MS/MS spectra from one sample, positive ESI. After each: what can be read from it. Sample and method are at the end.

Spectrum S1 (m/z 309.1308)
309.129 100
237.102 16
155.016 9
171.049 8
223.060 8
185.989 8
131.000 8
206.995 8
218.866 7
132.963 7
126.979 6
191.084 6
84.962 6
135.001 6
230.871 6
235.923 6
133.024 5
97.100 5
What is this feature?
Ion formula probably C14H22NaO6+. Another ion of the same compound would help confirm this. Observed at 5.1 min.

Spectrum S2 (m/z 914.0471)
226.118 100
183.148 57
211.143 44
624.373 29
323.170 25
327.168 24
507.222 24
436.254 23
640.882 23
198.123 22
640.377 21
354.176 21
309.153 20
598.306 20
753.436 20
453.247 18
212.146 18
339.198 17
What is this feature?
No formula scored well. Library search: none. Observed at 5.1 min.

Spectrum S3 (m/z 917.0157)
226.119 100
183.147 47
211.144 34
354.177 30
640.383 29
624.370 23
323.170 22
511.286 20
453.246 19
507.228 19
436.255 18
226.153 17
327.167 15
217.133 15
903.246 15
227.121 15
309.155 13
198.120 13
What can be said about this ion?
No formula scored well. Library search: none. Observed at 5.2 min.

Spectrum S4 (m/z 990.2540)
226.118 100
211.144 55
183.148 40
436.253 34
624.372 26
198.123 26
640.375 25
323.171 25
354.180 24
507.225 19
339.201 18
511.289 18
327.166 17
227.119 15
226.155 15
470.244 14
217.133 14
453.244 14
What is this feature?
No formula scored well. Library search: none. Observed at 5.2 min.

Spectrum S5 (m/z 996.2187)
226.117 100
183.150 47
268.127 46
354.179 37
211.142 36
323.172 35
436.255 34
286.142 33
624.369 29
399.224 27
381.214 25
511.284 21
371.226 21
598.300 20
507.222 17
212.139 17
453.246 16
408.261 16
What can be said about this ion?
No formula scored well. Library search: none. Observed at 5.2 min.

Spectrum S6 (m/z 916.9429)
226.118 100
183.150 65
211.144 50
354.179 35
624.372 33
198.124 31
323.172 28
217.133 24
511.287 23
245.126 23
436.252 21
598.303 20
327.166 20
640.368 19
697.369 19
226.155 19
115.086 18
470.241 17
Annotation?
By mass alone: 115.086 C5H11N2O+. No formula scored well. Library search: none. Observed at 5.2 min.

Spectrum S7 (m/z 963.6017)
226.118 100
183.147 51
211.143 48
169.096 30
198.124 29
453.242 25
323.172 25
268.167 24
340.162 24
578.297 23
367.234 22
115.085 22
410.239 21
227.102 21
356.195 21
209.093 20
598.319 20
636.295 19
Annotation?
No formula scored well. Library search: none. Observed at 5.2 min.

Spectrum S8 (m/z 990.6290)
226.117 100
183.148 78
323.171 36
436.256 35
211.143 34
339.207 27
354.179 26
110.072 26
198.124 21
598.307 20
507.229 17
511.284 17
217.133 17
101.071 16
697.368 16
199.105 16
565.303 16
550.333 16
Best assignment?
By mass alone: 101.071 C4H9N2O+. No formula scored well. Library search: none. Observed at 5.3 min.

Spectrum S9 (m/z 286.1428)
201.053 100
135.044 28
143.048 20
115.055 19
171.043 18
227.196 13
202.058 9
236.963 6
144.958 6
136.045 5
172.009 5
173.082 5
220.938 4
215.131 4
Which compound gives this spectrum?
Ion formula C17H20NO3+; adduct and structure open. A better scan would help confirm this. Observed at 5.5 min.

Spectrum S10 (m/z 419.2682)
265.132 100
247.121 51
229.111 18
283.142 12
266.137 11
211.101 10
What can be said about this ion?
Candidate ion formulas, none certain: C19H39N4O4S+ (80% of fragment height). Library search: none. Observed at 6.1 min.

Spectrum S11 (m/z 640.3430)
337.272 100 C21H37O3+
188.092 67 C8H14NO4+
338.275 38
556.302 34 C28H47NO8P+ loss of CH8O4
538.297 22 C21H49NO12P+
152.072 18
122.059 12
206.100 11
140.083 10
220.032 10
403.403 9
352.943 9
97.102 8
251.993 8
81.073 8
455.485 8
109.096 8
136.119 8
Best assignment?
Tentatively Hexosyl LPE 18:2, CCCCCC=CCC=CCCCCCCCC(=O)OC(CO)COP(=O)(O)OCCNC1OC(CO)C(O)C(O)C1O or a related isomer (C29H54NO12P, [M+H]+). A better scan would help confirm this. Observed at 6.2 min.
Ranked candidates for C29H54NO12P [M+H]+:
- Hexosyl LPE 18:2, CCCCCC=CCC=CCCCCCCCC(=O)OC(CO)COP(=O)(O)OCCNC1OC(CO)C(O)C(O)C1O (0.26)
- CCCCCC=CCC=CCCCCCCCC(=O)OC(CO)COP(=O)(O)OCCNCC1(O)OCC(O)C(O)C1O (0.14)
- CCCCCC=CCC=CCCCCCCCC(=O)OCC(O)COP(=O)(O)OCCNCC1(O)OCC(O)C(O)C1O (0.13)
- other (0.47)

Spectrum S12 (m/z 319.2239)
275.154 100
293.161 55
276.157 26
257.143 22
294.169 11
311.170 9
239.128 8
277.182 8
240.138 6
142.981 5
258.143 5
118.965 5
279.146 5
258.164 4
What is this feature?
Ion formula C18H32NaO3+; adduct and structure open. Another ion of the same compound would help confirm this. Much of the strong signal is not assigned to this ion. Observed at 7.0 min.

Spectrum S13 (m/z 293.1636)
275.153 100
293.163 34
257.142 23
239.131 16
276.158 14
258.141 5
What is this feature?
Losses from the precursor: H2O to 275.153, 2 H2O to 257.142, 3 H2O to 239.131. Candidate ion formulas, none certain: C11H25N4O3S+ (52% of fragment height). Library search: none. Observed at 7.0 min.

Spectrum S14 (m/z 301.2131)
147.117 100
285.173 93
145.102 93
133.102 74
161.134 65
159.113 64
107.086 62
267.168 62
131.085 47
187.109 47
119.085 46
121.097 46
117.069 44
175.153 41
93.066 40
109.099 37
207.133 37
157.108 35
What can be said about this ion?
Ion formula probably C18H30NaO2+. A better scan would help confirm this. Observed at 7.7 min.

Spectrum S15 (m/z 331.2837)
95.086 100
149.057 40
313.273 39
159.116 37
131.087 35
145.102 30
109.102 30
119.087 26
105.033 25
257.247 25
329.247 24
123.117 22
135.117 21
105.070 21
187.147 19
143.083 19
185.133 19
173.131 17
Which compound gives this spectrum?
Ion formula probably C19H39O4+. Observed at 7.9 min.

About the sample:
Organism or sample type: Homo sapiens
Mass spectrometer: maXis
Sample: clinical group: healthy; material: breast milk; extract: methanol-water (4:1); method: positive ESI, C18 RP-UPLC, maXis Impact, 10 uL injection
Tags: breast milk, GNPS, SEED CMI
